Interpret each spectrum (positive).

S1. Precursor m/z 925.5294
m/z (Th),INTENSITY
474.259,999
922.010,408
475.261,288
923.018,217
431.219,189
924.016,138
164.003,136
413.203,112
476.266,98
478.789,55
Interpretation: A weak lead: LPE 16:1, C21H42NO7P, [2M+Na]+. Another ion of the same compound would help confirm this. Retention 6.3 min.

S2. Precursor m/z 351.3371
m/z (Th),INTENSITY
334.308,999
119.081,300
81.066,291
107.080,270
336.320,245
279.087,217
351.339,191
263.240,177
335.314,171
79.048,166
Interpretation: A weak lead: FA 18:2 amide of putrescine, C22H42N2O, [M+H]+. Some main peaks are unassigned, so the spectrum may be mixed. Retention 6.5 min.

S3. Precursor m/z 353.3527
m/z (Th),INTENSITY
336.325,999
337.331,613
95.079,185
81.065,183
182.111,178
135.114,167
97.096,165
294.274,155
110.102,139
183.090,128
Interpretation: C22H45N2O+; most likely C22H44N2O as [M+H]+. No structure assigned. Retention 6.9 min.

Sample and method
Organism listed for the study: Homo sapiens
MS platform: maXis
Preparation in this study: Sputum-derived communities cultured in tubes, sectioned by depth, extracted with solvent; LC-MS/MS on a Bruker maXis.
This injection: material: sputum culture section
Dataset: 3D WinCF Tubes
Tags: cystic fibrosis
